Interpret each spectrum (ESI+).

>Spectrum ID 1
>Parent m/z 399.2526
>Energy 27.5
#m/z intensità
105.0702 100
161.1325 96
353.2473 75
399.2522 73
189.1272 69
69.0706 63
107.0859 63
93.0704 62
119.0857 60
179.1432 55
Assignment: Losses from the precursor: CH2O2 to 353.2473. Small ions: 161.1325 C12H17+, 119.0857 C9H11+, 107.0859 C8H11+, 105.0702 C8H9+, 93.0704 C7H9+. Formula: undetermined. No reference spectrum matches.

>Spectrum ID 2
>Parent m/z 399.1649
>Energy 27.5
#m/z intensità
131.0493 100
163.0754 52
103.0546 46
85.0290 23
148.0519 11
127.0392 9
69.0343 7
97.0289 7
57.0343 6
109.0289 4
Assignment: Tentatively COc1cc(C=CCO)ccc1OC(CO)COC1OC(CO)C(O)C(O)C1O or a related isomer (C19H28O10, [M+H-H2O]+). Confidence 0.50.
Fragment ions: 57.0343 = C3H5O+; 69.0343 = C4H5O+; 85.0290 = C4H5O2+; 97.0289 = C5H5O2+; 103.0546 = C8H7+; 109.0289 = C6H5O2+; 127.0392 = C6H7O3+; 131.0493 = C9H7O+; 148.0519 = C9H8O2+•; 163.0754 = C10H11O2+
Structure candidates for C19H28O10 [M+H-H2O]+, most likely first: 14% COc1cc(C=CCO)ccc1OC(CO)COC1OC(CO)C(O)C(O)C1O; 4% COc1cc(C=CCOC(CO)COC2OC(CO)C(O)C(O)C2O)ccc1O; 82% something else

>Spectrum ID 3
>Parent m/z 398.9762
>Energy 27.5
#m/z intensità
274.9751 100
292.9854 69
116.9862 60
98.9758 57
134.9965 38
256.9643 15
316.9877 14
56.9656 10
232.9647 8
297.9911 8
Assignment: Likely inorganic or metal-containing ion. Confidence 0.80.

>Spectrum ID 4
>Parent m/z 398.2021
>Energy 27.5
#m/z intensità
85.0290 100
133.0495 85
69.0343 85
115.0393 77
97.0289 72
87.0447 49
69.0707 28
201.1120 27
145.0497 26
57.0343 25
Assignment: Tentatively 3-Methyl-3-butenyl apiosyl-(1->6)-glucoside, C=C(C)CCOC1OC(COC2OCC(O)(CO)C2O)C(O)C(O)C1O or a related isomer (C16H28O10, [M+NH4]+). Confidence 0.50.
Fragment ions: 57.0343 = C3H5O+; 69.0343 = C4H5O+; 69.0707 = C5H9+; 85.0290 = C4H5O2+; 87.0447 = C4H7O2+; 97.0289 = C5H5O2+; 115.0393 = C5H7O3+; 133.0495 = C5H9O4+; 145.0497 = C6H9O4+; 201.1120 = C10H17O4+
Structure candidates for C16H28O10 [M+NH4]+, most likely first: 10% 3-Methyl-3-butenyl apiosyl-(1->6)-glucoside, C=C(C)CCOC1OC(COC2OCC(O)(CO)C2O)C(O)C(O)C1O; 90% something else

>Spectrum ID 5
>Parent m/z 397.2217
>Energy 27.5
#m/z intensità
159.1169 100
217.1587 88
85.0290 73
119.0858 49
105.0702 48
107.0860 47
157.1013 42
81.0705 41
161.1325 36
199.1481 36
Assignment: Losses from the precursor: C6H12O6 to 217.1587. Small ions: 161.1325 C12H17+, 159.1169 C12H15+, 157.1013 C12H13+, 119.0858 C9H11+, 107.0860 C8H11+, 105.0702 C8H9+. Formula: undetermined. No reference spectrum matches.

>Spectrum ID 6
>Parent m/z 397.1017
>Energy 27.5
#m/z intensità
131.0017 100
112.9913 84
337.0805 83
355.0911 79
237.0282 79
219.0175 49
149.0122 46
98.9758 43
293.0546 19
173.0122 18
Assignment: Probably not a sample metabolite as such: calcium adduct ion, CaC13H25O11+. Confidence 0.87.

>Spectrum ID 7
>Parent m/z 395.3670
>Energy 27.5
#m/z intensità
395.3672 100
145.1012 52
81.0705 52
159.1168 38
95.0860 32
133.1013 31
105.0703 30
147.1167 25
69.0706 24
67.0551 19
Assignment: Ion C29H47+, likely [M+H-2H2O]+ of C29H50O2; structure open. Confidence 0.86.
Fragment ions: 67.0551 = C5H7+; 69.0706 = C5H9+; 81.0705 = C6H9+; 95.0860 = C7H11+; 105.0703 = C8H9+; 133.1013 = C10H13+; 145.1012 = C11H13+; 147.1167 = C11H15+; 159.1168 = C12H15+; 395.3672 = C29H47+ precursor

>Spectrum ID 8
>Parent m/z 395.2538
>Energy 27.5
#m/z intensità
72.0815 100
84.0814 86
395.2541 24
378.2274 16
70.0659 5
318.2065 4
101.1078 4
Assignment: Ion formula probably C21H35N2O5+. Confidence 0.57.
Fragment ions: 70.0659 = C4H8N+; 72.0815 = C4H10N+; 84.0814 = C5H10N+; 318.2065 = C19H28NO3+; 378.2274 = C21H32NO5+; 395.2541 = C21H35N2O5+ precursor
Structure candidates for C21H34N2O5 [M+H]+, most likely first: 19% COc1cc(C(=O)OC2CC(C)N(CCN(C)C)CC2C)cc(OC)c1OC; 81% something else

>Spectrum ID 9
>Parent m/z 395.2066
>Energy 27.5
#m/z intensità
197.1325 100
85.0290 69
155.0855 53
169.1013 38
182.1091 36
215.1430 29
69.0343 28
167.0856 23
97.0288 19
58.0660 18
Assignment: Losses from the precursor: C6H12O6 to 215.1430. Small ions: 169.1013 C13H13+, 155.0855 C12H11+, 97.0288 C5H5O2+. Formula: undetermined. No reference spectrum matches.

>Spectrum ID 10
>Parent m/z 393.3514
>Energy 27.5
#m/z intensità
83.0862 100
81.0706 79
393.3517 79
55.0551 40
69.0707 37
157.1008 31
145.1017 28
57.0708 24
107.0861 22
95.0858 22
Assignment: Ion formula probably C29H45+. Confidence 0.83.
Fragment ions: 55.0551 = C4H7+; 57.0708 = C4H9+; 69.0707 = C5H9+; 81.0706 = C6H9+; 83.0862 = C6H11+; 95.0858 = C7H11+; 107.0861 = C8H11+; 145.1017 = C11H13+; 157.1008 = C12H13+; 393.3517 = C29H45+ precursor
Structure candidates, most likely first: 8% 7alpha-Hydroxystigmasterol, CCC(C=CC(C)C1CCC2C3C(O)C=C4CC(O)CCC4(C)C3CCC12C)C(C)C as [M+H-2H2O]+; 5% CCC(C=CC(C)C1CCC2C3C=CC4=CC=CCC4(C)C3CCC12C)C(C)C as [M+H]+; 5% CCC(C=CC(C)C1CCC2C3CC=C4CC(O)CC(O)C4(C)C3CCC12C)C(C)C as [M+H-2H2O]+; 82% something else

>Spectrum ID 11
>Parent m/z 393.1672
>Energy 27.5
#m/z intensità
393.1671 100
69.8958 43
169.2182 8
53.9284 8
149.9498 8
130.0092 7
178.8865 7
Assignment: Ion formula probably C22H26NaO5+.

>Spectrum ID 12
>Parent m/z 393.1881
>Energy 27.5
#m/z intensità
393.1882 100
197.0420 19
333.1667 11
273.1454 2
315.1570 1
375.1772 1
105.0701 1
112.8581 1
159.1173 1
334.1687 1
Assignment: Ion formula probably C19H30NaO7+. Confidence 0.84.
Fragment ions: 105.0701 = C8H9+; 197.0420 = C7H10NaO5+; 273.1454 = C15H22NaO3+; 315.1570 = C17H24NaO4+; 333.1667 = C17H26NaO5+; 375.1772 = C19H28NaO6+; 393.1882 = C19H30NaO7+ precursor

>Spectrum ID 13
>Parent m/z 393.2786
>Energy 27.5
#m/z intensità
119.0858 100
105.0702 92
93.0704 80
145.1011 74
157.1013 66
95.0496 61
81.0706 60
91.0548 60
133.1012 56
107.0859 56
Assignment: Ion C27H37O2+, likely [M+H]+ of C27H36O2; structure open. Likely class: Prenol lipids. Confidence 0.75.
Fragment ions: 81.0706 = C6H9+; 91.0548 = C7H7+; 93.0704 = C7H9+; 95.0496 = C6H7O+; 105.0702 = C8H9+; 107.0859 = C8H11+; 119.0858 = C9H11+; 133.1012 = C10H13+; 145.1011 = C11H13+; 157.1013 = C12H13+
Structure candidates for C27H36O2 [M+H]+, most likely first: 37% 3-hydroxy-10'-apo-alpha-carotenal, CC(C=CC=O)=CC=CC=C(C)C=CC=C(C)C=CC1C(C)=CC(O)CC1(C)C; 63% something else

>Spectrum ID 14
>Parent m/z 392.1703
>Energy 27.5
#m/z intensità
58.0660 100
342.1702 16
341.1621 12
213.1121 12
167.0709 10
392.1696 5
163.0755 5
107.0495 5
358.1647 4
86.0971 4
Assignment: Ion formula probably C20H26NO7+. Confidence 0.81.
Fragment ions: 58.0660 = C3H8N+; 86.0971 = C5H12N+; 107.0495 = C7H7O+; 163.0755 = C10H11O2+; 167.0709 = C9H11O3+; 213.1121 = C11H17O4+; 392.1696 = C20H26NO7+ precursor

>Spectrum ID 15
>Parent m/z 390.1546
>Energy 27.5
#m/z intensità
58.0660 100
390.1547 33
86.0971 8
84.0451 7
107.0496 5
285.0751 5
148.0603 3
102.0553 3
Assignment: Ion formula probably C20H24NO7+. Confidence 0.85.
Fragment ions: 58.0660 = C3H8N+; 84.0451 = C4H6NO+; 86.0971 = C5H12N+; 107.0496 = C7H7O+; 285.0751 = C16H13O5+; 390.1547 = C20H24NO7+ precursor

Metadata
Study organism: Liriodendron chinense
Instrument: Q Exactive
Data set: Reference metabolome of Liriodendron chinense, several tissues, redundant spectra removed
